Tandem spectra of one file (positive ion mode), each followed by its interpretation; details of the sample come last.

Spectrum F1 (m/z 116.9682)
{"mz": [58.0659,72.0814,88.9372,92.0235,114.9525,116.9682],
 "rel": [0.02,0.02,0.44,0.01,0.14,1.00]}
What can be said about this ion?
Reads as inorganic or metal-containing ion. RT = 432 s

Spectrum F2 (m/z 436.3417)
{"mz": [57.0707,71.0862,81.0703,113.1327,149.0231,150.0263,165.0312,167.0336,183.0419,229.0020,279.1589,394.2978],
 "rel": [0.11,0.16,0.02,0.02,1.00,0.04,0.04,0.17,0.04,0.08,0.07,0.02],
 "assignment": ["C4H9+","C5H11+","","","C8H5O3+","","","C8H7O4+","","","C16H23O4+",""]}
Identity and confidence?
C26H46NO4+; most likely C26H42O4 as [M+NH4]+. No structure assigned. RT = 426 s.
Ranked candidates for C26H42O4 [M+NH4]+: Dinonyl phthalate, CCCCCCCCCOC(=O)c1ccccc1C(=O)OCCCCCCCCC 0.11 | Octyl decyl phthalate, CCCCCCCCCCOC(=O)c1ccccc1C(=O)OCCCCCCCC 0.05 | 1-O-heptyl 2-O-undecyl benzene-1,2-dicarboxylate, CCCCCCCCCCCOC(=O)c1ccccc1C(=O)OCCCCCCC 0.04 | bis(2-ethylheptyl) benzene-1,2-dicarboxylate, CCCCCC(CC)COC(=O)c1ccccc1C(=O)OCC(CC)CCCCC 0.03 | not listed 0.77

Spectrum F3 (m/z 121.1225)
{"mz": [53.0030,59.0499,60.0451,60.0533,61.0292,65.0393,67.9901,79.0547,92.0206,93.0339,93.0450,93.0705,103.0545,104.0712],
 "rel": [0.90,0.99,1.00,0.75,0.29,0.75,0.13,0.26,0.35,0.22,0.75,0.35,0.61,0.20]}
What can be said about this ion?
Not annotated. RT = 427 s

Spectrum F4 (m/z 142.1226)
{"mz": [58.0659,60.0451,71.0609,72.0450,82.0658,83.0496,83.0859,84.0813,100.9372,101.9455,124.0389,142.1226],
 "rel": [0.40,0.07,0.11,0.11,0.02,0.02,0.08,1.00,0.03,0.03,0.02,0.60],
 "assignment": ["C3H8N+ loss of C5H8O","C2H6NO+ loss of C6H10","","C3H6NO+ loss of C5H10","","","C6H11+ loss of C2H5NO","C5H10N+ loss of C3H6O","","","","C8H16NO+ precursor"]}
What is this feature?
C8H16NO+; most likely C8H15NO as [M+H]+. No structure assigned. RT = 415 s

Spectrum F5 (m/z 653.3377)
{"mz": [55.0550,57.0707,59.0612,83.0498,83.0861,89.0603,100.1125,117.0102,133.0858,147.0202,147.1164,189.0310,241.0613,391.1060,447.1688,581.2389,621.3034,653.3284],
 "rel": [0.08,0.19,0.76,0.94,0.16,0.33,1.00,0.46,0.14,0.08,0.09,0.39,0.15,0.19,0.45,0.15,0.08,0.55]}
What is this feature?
Fragments with one fitting formula: 100.1125 C6H14N+, 89.0603 C4H9O2+, 83.0861 C6H11+, 83.0498 C5H7O+. Commonly read as 89.0603 (polyethylene glycol unit), though other structures fit. RT = 422 s

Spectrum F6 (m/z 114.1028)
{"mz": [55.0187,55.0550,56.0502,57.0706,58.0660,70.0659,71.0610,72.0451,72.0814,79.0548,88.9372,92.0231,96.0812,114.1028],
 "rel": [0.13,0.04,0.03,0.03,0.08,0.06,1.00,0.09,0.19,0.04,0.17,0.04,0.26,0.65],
 "assignment": ["","","","","C3H8N+ loss of C2H4N2","C4H8N+ loss of CH4N2","C3H7N2+ loss of C2H5N","","C4H10N+ loss of CH2N2","","","","","C5H12N3+ precursor"]}
What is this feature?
C5H12N3+; most likely C5H11N3 as [M+H]+. No structure assigned. RT = 430 s

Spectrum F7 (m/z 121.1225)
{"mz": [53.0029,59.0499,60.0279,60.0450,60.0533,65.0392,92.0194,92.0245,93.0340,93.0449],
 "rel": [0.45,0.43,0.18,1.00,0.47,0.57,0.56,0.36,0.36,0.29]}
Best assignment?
Unassigned. RT = 435 s

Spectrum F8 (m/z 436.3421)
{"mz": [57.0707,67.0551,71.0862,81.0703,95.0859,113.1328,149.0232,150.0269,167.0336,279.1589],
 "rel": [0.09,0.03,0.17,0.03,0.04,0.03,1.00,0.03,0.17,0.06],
 "assignment": ["C4H9+","","C5H11+","","","","C8H5O3+","","C8H7O4+","C16H23O4+"]}
Best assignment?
C26H46NO4+; most likely C26H42O4 as [M+NH4]+. No structure assigned. Class: Benzene and substituted derivatives. RT = 436 s.
Ranked candidates for C26H42O4 [M+NH4]+: Dinonyl phthalate, CCCCCCCCCOC(=O)c1ccccc1C(=O)OCCCCCCCCC 0.11 | Octyl decyl phthalate, CCCCCCCCCCOC(=O)c1ccccc1C(=O)OCCCCCCCC 0.05 | 1-O-heptyl 2-O-undecyl benzene-1,2-dicarboxylate, CCCCCCCCCCCOC(=O)c1ccccc1C(=O)OCCCCCCC 0.04 | bis(2-ethylheptyl) benzene-1,2-dicarboxylate, CCCCCC(CC)COC(=O)c1ccccc1C(=O)OCC(CC)CCCCC 0.03 | not listed 0.77

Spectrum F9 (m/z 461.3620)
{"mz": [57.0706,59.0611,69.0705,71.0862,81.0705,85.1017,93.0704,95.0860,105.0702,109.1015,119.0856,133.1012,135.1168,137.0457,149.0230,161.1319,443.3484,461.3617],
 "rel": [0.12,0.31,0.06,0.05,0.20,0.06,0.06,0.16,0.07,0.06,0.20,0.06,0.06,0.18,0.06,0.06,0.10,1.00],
 "assignment": ["C4H9+","","C5H9+","C5H11+","C6H9+","C6H13+","C7H9+","C7H11+","C8H9+","C8H13+","C9H11+","C10H13+","C10H15+","","C8H5O3+","","","C29H49O4+ precursor"]}
Which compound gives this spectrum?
Ion formula probably C29H49O4+. This scan alone may not settle the call. RT = 430 s.
Ranked candidates: CC(=O)OC1C(O)CCC2(C)C3CCC4(C)C(C(C)CCCC(C)C)CCC4C3CC3OC312 as [M+H]+ 0.10 | Homocastasterone, CCC(C(C)C)C(O)C(O)C(C)C1CCC2C3CC(=O)C4CC(O)C(O)CC4(C)C3CCC12C as [M+H-H2O]+ 0.03 | CC(=O)OC1CCC2(C)C3CCC4(C)C(C(C)CCCC(C)C)CCC4C3CC(=O)C2(O)C1 as [M+H]+ 0.03 | not listed 0.84

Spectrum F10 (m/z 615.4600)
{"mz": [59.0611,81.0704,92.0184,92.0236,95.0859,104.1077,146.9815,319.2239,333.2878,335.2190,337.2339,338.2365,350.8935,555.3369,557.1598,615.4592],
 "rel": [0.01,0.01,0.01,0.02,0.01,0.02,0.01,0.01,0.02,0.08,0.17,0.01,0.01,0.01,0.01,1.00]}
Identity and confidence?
Ion formula probably C36H64NaO6+. This scan alone may not settle the call. RT = 416 s

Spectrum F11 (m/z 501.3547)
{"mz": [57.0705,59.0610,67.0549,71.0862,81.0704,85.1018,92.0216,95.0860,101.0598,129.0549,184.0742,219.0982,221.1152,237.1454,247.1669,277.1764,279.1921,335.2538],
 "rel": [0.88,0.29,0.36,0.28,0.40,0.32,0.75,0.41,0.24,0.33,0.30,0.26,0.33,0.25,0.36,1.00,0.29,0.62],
 "assignment": ["C4H9+","","C5H7+","C5H11+","C6H9+","C6H13+","","C7H11+","C5H9O2+","C6H9O3+","C9H12O4+•","","C11H18NaO3+","","C14H24NaO2+","","",""]}
What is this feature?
Ion formula probably C29H50NaO5+. Another ion of the same compound would help confirm this. RT = 420 s

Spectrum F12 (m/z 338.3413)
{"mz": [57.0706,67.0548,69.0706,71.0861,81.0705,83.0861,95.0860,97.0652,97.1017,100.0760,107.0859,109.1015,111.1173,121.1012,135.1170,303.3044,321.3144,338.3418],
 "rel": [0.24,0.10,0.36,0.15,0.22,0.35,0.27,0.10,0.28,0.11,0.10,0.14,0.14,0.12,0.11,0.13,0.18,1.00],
 "assignment": ["C4H9+","C5H7+","C5H9+","C5H11+","C6H9+","C6H11+","C7H11+","C6H9O+","C7H13+","C5H10NO+","C8H11+","C8H13+","C8H15+","C9H13+","C10H15+","","","C22H44NO+ precursor"]}
What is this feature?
A weak lead: FA 22:1 amide, C22H43NO, [M+H]+. RT = 430 s

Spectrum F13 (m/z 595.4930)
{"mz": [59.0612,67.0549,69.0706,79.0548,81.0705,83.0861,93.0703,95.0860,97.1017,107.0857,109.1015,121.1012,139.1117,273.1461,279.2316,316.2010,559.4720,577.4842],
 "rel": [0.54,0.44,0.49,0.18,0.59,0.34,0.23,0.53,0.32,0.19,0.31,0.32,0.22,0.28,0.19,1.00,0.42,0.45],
 "assignment": ["","C5H7+","C5H9+","C6H7+","C6H9+","C6H11+","C7H9+","C7H11+","C7H13+","C8H11+","C8H13+","C9H13+","C9H15O+","","","","C36H63O4+ loss of 2 H2O","C36H65O5+ loss of H2O"]}
Annotation?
Ion formula probably C36H67O6+. RT = 421 s

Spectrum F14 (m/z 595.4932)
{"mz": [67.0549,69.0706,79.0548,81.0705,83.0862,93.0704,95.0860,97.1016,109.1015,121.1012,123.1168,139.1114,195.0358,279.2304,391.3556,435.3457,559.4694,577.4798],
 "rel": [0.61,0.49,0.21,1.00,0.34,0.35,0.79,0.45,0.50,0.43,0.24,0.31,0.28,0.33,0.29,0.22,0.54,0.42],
 "assignment": ["C5H7+","C5H9+","C6H7+","C6H9+","C6H11+","C7H9+","C7H11+","C7H13+","C8H13+","C9H13+","C9H15+","C9H15O+","","","","","",""]}
Identity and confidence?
C36H67O6+; most likely C36H66O6 as [M+H]+. No structure assigned. RT = 431 s

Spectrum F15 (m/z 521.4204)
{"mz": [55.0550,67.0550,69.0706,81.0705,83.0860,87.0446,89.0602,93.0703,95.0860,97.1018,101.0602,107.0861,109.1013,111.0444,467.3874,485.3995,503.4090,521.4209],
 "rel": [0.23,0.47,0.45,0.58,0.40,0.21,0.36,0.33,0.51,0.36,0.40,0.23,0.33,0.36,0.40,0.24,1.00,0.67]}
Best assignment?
Fragments with one fitting formula: 111.0444 C6H7O2+, 109.1013 C8H13+, 107.0861 C8H11+, 101.0602 C5H9O2+, 97.1018 C7H13+, 95.0860 C7H11+, 93.0703 C7H9+, 89.0602 C4H9O2+, 87.0446 C4H7O2+, 83.0860 C6H11+, 81.0705 C6H9+, 69.0706 C5H9+. Commonly read as 89.0602 (polyethylene glycol unit), though other structures fit. RT = 426 s

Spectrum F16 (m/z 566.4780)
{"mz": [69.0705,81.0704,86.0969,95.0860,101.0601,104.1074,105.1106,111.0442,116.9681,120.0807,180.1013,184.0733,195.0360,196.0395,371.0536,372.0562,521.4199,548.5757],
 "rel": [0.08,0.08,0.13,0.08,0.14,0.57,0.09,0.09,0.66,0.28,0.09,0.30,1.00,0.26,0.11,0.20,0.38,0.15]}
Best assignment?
Ion formula probably C34H64NO5+. The call may need more than this one scan. RT = 434 s

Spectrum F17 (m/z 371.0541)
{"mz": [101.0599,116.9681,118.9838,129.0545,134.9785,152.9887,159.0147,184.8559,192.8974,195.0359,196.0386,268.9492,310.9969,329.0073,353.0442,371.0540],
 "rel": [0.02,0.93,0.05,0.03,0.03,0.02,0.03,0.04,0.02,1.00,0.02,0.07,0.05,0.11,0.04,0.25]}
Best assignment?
Reads as metal adduct ion. RT = 433 s

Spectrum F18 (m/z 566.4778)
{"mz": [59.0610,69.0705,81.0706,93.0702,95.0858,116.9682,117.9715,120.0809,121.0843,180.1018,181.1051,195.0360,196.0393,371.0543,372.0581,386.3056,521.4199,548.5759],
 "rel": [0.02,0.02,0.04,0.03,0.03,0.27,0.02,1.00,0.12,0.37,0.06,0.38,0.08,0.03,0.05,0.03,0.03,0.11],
 "assignment": ["","","","","","","","","","C10H14NO2+","","","","","","","",""]}
Best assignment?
Ion formula probably C34H64NO5+. This scan alone may not settle the call. RT = 425 s

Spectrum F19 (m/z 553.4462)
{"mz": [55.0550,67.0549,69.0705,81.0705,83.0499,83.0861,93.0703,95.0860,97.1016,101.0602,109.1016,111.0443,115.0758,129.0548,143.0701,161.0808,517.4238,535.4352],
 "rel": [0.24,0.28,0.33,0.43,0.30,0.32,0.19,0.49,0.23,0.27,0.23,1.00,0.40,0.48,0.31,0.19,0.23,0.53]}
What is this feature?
Fragments with one fitting formula: 129.0548 C6H9O3+, 115.0758 C6H11O2+, 111.0443 C6H7O2+, 109.1016 C8H13+, 101.0602 C5H9O2+, 97.1016 C7H13+, 95.0860 C7H11+, 93.0703 C7H9+, 83.0861 C6H11+, 81.0705 C6H9+, 69.0705 C5H9+, 67.0549 C5H7+. RT = 432 s

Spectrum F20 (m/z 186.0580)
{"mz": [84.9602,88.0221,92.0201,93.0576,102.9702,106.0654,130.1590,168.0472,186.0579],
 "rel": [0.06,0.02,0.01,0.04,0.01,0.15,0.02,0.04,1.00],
 "assignment": ["","C3H6NS+ loss of C5H6O2","","C6H7N+•","","C7H8N+ loss of CH4O2S","","","C8H12NO2S+ precursor"]}
Annotation?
Ion formula probably C8H12NO2S+. RT = 426 s

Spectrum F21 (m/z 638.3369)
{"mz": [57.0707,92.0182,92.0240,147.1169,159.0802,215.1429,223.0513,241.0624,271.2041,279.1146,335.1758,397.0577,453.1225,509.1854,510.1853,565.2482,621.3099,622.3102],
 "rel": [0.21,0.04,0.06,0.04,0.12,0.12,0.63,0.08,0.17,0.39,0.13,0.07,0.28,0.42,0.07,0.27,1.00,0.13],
 "assignment": ["C4H9+","","","C11H15+","C11H11O+","C15H19O+","","C11H14O4P+","","C15H20O3P+","C12H33O6P2+","","C21H27O7P2+","C25H35O7P2+","","C29H43O7P2+ loss of C4H11N","",""]}
Annotation?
The ion is C33H54NO7P2+. RT = 425 s

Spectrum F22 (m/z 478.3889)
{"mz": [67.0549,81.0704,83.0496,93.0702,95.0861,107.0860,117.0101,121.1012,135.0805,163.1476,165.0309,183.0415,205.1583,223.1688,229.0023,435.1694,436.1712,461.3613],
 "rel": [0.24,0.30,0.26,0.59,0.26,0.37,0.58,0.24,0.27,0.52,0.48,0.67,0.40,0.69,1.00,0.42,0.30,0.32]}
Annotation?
Ion formula probably C29H52NO4+. RT = 420 s

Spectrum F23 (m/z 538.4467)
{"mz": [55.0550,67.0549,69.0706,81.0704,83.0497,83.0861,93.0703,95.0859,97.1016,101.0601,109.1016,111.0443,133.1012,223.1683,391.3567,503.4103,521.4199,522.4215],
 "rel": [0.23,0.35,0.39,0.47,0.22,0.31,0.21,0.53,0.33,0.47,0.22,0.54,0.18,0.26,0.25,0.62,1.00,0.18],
 "assignment": ["C4H7+","C5H7+","C5H9+","C6H9+","C5H7O+","C6H11+","C7H9+","C7H11+","C7H13+","C5H9O2+","C8H13+","C6H7O2+","C10H13+","","","C32H55O4+ loss of H2O + NH3","C32H57O5+ loss of NH3",""]}
Which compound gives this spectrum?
Ion formula probably C32H60NO5+. This scan alone may not settle the call. RT = 420 s

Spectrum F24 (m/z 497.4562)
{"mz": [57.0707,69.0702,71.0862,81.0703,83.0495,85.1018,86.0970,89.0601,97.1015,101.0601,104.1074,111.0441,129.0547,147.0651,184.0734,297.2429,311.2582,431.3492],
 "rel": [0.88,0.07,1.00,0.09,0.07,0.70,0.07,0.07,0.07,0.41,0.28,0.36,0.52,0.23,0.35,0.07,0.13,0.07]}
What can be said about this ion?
Fragments with one fitting formula: 129.0547 C6H9O3+, 111.0441 C6H7O2+, 104.1074 C5H14NO+, 101.0601 C5H9O2+, 97.1015 C7H13+, 89.0601 C4H9O2+, 86.0970 C5H12N+, 85.1018 C6H13+, 83.0495 C5H7O+, 81.0703 C6H9+, 71.0862 C5H11+, 69.0702 C5H9+. Commonly read as 104.1074 (choline), though other structures fit. RT = 435 s

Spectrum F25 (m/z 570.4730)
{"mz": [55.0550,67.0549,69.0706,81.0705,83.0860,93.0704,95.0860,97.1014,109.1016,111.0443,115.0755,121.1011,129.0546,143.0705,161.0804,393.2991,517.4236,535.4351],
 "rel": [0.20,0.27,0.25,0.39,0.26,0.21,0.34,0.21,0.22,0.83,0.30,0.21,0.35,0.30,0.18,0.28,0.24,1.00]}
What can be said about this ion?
Fragments with one fitting formula: 143.0705 C7H11O3+, 129.0546 C6H9O3+, 121.1011 C9H13+, 115.0755 C6H11O2+, 111.0443 C6H7O2+, 109.1016 C8H13+, 97.1014 C7H13+, 95.0860 C7H11+, 93.0704 C7H9+, 83.0860 C6H11+, 81.0705 C6H9+. RT = 423 s

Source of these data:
Organism or sample type: Homo sapiens
Instrument: Q-Exactive MS
Study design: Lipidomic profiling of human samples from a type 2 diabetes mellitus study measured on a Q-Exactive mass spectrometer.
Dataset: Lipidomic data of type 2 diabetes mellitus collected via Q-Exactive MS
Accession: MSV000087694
